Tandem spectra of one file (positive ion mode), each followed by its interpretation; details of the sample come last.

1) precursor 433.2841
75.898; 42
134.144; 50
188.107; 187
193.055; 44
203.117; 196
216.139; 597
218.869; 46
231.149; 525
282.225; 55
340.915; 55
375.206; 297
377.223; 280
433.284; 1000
Mass differences fit C4H8 to 377.223. Main product ions: 377.223 C24H29N2O2+, 375.206 C24H27N2O2+, 231.149 C14H19N2O+, 203.117 C12H15N2O+, 188.107 C12H14NO+. The ion is C28H37N2O2+. Likely class: Quinolines and derivatives. Retention time: 8.6 min.

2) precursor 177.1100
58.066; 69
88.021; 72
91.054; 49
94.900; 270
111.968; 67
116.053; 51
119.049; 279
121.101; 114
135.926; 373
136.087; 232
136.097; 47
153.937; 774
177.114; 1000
Small ions: 136.097 C5H14NO3+, 58.066 C3H8N+. Formula: undetermined. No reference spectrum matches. Retention time: 8.6 min.

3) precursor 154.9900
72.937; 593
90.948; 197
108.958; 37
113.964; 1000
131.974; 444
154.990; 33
Reads as inorganic or metal-containing ion. Retention time: 8.6 min.

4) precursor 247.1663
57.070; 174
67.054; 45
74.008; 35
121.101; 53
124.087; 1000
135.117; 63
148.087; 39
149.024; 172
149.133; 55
Main product ions: 124.087 C6H10N3+, 67.054 C5H7+, 57.070 C4H9+. Tentative composition C12H19N6+. Retention time: 8.6 min.

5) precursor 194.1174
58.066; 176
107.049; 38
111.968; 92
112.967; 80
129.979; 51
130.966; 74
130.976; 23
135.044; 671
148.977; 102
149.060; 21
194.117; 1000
Mass differences fit C3H9N to 135.044. Assigned ions: 135.044 C8H7O2+, 58.066 C3H8N+. [M]+ of C11H16NO2; best candidate, uncertain: (4-carboxyphenyl)methyl-trimethylazanium, C[N+](C)(C)Cc1ccc(C(=O)O)cc1. Retention time: 8.6 min.
Ranked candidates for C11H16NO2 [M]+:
- (4-carboxyphenyl)methyl-trimethylazanium, C[N+](C)(C)Cc1ccc(C(=O)O)cc1 (53%)
- something else (47%)

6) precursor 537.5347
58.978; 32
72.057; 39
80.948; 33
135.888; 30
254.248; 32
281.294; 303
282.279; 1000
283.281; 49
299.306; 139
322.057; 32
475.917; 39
[M+H]+ of C34H68N2O2; a weak lead is N-[2-(hexadecanoylamino)ethyl]hexadecanamide, CCCCCCCCCCCCCCCC(=O)NCCNC(=O)CCCCCCCCCCCCCCC or something close to it. Likely class: Fatty Acyls. Retention time: 8.7 min.
Ranked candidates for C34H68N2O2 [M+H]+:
- N-[2-(hexadecanoylamino)ethyl]hexadecanamide, CCCCCCCCCCCCCCCC(=O)NCCNC(=O)CCCCCCCCCCCCCCC (66%)
- something else (34%)

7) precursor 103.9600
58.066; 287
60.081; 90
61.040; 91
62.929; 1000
Reads as inorganic or metal-containing ion. This scan alone may not settle the call. Retention time: 8.7 min.

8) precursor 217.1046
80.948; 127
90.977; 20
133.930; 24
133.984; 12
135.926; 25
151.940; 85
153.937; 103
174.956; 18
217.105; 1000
Reads as inorganic or metal-containing ion. Retention time: 8.7 min.

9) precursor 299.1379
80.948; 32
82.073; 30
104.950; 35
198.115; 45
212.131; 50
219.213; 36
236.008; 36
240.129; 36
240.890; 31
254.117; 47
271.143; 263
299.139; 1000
Mass differences fit CO to 271.143, CH3NO to 254.117. Fragment formulas: 271.143 C16H19N2O2+, 254.117 C16H16NO2+. Tentative composition C17H19N2O3+. Retention time: 8.7 min.

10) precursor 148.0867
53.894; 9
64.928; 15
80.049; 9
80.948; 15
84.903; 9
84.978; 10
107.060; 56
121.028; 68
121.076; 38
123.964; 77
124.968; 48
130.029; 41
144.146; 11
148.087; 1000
Mass differences fit HCN to 121.076. Tentative composition C8H10N3+. Retention time: 8.7 min.

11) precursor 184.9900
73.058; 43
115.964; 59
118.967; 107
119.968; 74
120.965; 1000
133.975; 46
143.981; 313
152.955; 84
Reads as inorganic or metal-containing ion. Retention time: 8.7 min.

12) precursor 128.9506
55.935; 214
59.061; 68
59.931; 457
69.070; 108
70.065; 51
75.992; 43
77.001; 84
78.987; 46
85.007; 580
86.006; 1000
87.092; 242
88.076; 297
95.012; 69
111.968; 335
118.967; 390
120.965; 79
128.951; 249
Reads as inorganic or metal-containing ion. This scan alone may not settle the call. Retention time: 8.7 min.

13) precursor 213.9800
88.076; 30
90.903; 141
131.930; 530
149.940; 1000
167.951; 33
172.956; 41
Reads as inorganic or metal-containing ion. Retention time: 8.7 min.

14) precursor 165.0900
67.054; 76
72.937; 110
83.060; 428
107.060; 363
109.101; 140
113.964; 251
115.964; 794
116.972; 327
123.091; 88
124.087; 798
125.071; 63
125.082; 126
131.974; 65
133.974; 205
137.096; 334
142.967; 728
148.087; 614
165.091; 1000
Mass differences fit CO to 137.096. Main product ions: 137.096 C9H13O+, 109.101 C8H13+, 67.054 C5H7+. The ion is C10H13O2+. Some main peaks are unassigned, so the spectrum may be mixed. Retention time: 8.8 min.

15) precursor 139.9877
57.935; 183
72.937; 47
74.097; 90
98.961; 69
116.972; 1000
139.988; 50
Probably not a sample metabolite as such: nickel adduct ion, NiC4H6N2+. Retention time: 8.8 min.

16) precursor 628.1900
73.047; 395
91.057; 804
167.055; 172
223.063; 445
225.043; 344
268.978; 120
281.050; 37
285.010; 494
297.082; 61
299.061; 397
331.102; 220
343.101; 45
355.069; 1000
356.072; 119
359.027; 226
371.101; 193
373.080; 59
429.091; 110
Reads as siloxane background ion. Retention time: 8.8 min.

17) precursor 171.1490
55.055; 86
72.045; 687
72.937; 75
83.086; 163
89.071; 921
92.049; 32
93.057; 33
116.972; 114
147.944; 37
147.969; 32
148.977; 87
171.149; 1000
Peaks explained: 89.071 C3H9N2O+, 72.045 C3H6NO+. [M+H]+ of C9H18N2O; best candidate, uncertain: 3-Cyclohexyl-1,1-dimethylurea, CN(C)C(=O)NC1CCCCC1. Retention time: 8.9 min.
Ranked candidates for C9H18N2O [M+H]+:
- 3-Cyclohexyl-1,1-dimethylurea, CN(C)C(=O)NC1CCCCC1 (59%)
- something else (41%)

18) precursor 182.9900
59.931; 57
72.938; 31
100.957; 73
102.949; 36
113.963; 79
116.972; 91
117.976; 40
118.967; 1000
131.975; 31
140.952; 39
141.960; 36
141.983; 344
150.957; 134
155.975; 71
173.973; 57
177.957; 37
Reads as inorganic or metal-containing ion. Retention time: 8.9 min.

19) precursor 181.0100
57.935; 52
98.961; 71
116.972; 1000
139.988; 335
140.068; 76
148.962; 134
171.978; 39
Reads as inorganic or metal-containing ion. Retention time: 8.9 min.

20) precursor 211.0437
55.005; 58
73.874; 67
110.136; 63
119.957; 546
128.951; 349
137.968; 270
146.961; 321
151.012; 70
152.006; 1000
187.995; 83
Reads as inorganic or metal-containing ion. This scan alone may not settle the call. Retention time: 8.9 min.

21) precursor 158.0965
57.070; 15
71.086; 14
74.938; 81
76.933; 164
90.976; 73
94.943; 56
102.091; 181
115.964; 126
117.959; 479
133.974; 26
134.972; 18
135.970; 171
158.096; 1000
Reads as inorganic or metal-containing ion. Retention time: 8.9 min.

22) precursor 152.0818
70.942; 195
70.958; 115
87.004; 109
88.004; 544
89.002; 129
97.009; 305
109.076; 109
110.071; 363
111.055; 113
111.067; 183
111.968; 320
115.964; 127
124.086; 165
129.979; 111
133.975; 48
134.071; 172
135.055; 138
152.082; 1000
Mass differences fit NH3 to 135.055, H2O to 134.071, CO to 124.086, C2H2O to 110.071. Tentative composition C7H10N3O+. Retention time: 8.9 min.

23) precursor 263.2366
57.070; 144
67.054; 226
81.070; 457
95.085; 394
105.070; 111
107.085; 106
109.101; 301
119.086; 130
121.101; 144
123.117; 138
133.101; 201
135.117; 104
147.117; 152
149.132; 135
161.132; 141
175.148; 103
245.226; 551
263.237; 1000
Mass differences fit H2O to 245.226. The ion is C18H31O+. Likely class: Fatty Acyls. Retention time: 8.9 min.

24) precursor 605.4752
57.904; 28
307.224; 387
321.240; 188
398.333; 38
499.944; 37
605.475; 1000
Tentative composition C35H66NaO6+. This scan alone may not settle the call. Retention time: 8.9 min.

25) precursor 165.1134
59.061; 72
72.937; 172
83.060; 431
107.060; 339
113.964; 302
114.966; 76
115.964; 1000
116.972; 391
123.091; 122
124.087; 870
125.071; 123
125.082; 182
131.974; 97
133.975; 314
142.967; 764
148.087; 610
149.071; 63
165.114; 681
Mass differences fit NH3 to 148.087. Assigned ions: 148.087 C8H10N3+, 125.082 C5H9N4+, 124.087 C6H10N3+, 123.091 C7H11N2+, 107.060 C6H7N2+, 83.060 C4H7N2+. Tentative composition C8H13N4+. Retention time: 8.9 min.

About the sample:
Sample origin: Mus musculus
Mass spectrometer: Q Exactive
Treatment: BBS (control)
Sleep: sleep deprivation
Strain: C57BL/6N
Latitude and longitude as deposited: 42.06 N, 87.67 W
Extract: methanol-water (1:1)
Material: stool
Time: post stress
Method: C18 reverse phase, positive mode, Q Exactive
Data set: ONR Primary - Stool
Tags: sleep, GNPS, ONR, Stool, Metabolomics
